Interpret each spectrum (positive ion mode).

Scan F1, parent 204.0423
147.044 ... 542 "C9H7O2+ (loss of H4KN)" / 145.050 ... 823 / 138.055 ... 423 "C7H8NO2+ (loss of C2H3K)" / 129.102 ... 597 / 87.100 ... 536 / 86.096 ... 547 / 85.028 ... 10000 "C4H5O2+" / 84.081 ... 1707 "C5H10N+"
84.044 ... 490 "C4H6NO+" / 60.081 ... 1395
-> Likely Phenylalanine, NC(Cc1ccccc1)C(=O)O (C9H11NO2, [M+K]+). Another ion of the same compound would help confirm this. Estimated probability 0.71. Observed at 0.6 min.

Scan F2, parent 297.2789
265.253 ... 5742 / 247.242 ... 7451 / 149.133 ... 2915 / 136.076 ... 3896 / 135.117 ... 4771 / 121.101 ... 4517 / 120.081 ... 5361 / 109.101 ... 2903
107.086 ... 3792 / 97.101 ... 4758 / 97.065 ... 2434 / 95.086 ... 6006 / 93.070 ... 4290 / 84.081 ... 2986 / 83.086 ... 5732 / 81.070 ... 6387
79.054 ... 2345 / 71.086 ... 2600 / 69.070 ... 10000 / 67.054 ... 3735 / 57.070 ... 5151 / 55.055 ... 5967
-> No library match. No confident formula. Mass differences fit CH4O to 265.253. By mass alone: 109.101 C8H13+, 97.101 C7H13+, 97.065 C6H9O+, 95.086 C7H11+, 93.070 C7H9+, 84.081 C5H10N+, 83.086 C6H11+, 81.070 C6H9+, 79.054 C6H7+, 71.086 C5H11+, 69.070 C5H9+, 67.054 C5H7+, 57.070 C4H9+, 55.055 C4H7+. Possible markers: 84.081 (lysine or pipecolate immonium). Observed at 0.6 min.

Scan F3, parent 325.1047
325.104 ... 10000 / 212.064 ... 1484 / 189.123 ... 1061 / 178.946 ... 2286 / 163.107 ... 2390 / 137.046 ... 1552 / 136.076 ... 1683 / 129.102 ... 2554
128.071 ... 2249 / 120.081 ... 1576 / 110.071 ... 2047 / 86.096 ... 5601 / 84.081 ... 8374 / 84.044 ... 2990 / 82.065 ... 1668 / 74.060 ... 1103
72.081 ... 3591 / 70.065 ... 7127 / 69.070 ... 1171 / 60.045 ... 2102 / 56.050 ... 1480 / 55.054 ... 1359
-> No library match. Ranked ion formulas (unconfirmed): C15H13N6O3+ (90% of fragment height). By mass alone: 163.107 C6H15N2O3+, 137.046 C5H5N4O+, 136.076 C8H10NO+, 129.102 C6H13N2O+, 128.071 C6H10NO2+, 120.081 C8H10N+, 110.071 C5H8N3+, 86.096 C5H12N+, 84.081 C5H10N+, 84.044 C4H6NO+, 82.065 C5H8N+, 74.060 C3H8NO+, 72.081 C4H10N+, 70.065 C4H8N+, 69.070 C5H9+, 60.045 C2H6NO+, 56.050 C3H6N+, 55.054 C4H7+. Possible markers: 136.076 (tyrosine immonium), 120.081 (phenylalanine immonium), 110.071 (histidine immonium). Observed at 0.6 min.

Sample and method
Organism or sample type: Mus musculus
Acquired on: Q Exactive
Preparation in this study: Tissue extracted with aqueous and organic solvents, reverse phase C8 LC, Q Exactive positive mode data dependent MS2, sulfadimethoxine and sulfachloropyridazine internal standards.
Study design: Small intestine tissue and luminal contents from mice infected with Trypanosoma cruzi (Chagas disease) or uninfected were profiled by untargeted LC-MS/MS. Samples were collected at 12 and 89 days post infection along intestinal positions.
This injection: time: 89 days post infection; distance from anus: 35 cm; treatment: uninfected control; setting: jejunum; method: C8 reverse phase, positive mode, Q Exactive ddMS2; health: healthy; material: small intestine tissue
Study: Mice GIMap Small-Intestine Positive
